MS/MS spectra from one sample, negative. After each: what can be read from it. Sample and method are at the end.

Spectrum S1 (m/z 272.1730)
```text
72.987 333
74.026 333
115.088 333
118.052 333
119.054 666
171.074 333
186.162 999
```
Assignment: [M-H]- of C11H23N5O3; a weak lead is Valylarginine, CC(C)C(N)C(=O)NC(CCCNC(=N)N)C(=O)O or something close to it. Confidence 0.57. Retention time: 361 s.
Chance of each structure for C11H23N5O3 [M-H]-: Valylarginine, CC(C)C(N)C(=O)NC(CCCNC(=N)N)C(=O)O 0.57 | other 0.43
Peaks: 186.162: C9H20N3O- (loss of C2H2N2O2) | 115.088: C5H11N2O- | 74.026: C2H4NO2-

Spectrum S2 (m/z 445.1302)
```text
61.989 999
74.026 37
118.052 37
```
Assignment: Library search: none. Tentative formulas, best first: C18H25N2O9S- (80% of fragment height). Retention time: 359 s.

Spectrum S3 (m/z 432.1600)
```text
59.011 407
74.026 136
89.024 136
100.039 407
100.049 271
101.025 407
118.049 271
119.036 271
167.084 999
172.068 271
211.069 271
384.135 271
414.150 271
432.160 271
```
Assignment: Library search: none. Formula: undetermined. Losses from the precursor: H2O to 414.150. Small ions: 101.025 C4H5O3-, 89.024 C3H5O3-, 74.026 C2H4NO2-. Retention time: 361 s.

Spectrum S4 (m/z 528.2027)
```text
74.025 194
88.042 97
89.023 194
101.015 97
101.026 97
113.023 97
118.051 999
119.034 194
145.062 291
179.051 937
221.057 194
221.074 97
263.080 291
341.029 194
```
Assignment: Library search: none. Formula: undetermined. Small ions: 118.051 C4H8NO3-, 88.042 C3H6NO2-, 74.025 C2H4NO2-. Possible markers: 74.025 (glycinate). The spectrum may be mixed. Retention time: 359 s.

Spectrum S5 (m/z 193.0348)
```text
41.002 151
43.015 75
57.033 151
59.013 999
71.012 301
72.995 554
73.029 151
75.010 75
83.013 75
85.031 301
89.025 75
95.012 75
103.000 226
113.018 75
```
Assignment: Ion formula C6H9O7-; adduct and structure open. This scan alone may not settle the call. Retention time: 360 s.

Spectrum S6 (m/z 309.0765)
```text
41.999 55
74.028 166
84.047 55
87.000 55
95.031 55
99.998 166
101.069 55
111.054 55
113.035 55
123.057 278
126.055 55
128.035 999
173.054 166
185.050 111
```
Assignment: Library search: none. Formula: undetermined. Small ions: 128.035 C5H6NO3-, 113.035 C4H5N2O2-. Retention time: 360 s.

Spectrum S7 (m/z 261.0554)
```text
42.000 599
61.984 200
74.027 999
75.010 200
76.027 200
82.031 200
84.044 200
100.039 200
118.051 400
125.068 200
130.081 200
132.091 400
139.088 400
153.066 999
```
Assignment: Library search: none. Formula: undetermined. Small ions: 118.051 C4H8NO3-, 75.010 C2H3O3-. The spectrum may be mixed. Retention time: 361 s.

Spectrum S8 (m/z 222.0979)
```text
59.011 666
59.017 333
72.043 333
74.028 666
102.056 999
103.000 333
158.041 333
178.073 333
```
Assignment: Tentative composition C8H16NO6-. Some main peaks are unassigned, so the spectrum may be mixed. The spectrum may be mixed. Retention time: 360 s.

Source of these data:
Organism or sample type: Homo sapiens
Instrument: ABI Sciex 6600 TripleTOF
Preparation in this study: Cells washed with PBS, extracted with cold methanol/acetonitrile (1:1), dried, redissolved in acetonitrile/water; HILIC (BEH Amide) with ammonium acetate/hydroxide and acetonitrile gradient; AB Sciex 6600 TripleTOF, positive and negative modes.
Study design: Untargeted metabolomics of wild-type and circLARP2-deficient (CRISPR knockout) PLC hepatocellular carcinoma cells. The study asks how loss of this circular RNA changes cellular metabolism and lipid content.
This injection: genotype: wild type; strain: PLC/PRF/5 (PLC) hepatocellular carcinoma cell line; material: Cultured cells; chromatography: HILIC; ACQUITY UPLC BEH Amide (100 x 2.1mm,1.7um)
Study: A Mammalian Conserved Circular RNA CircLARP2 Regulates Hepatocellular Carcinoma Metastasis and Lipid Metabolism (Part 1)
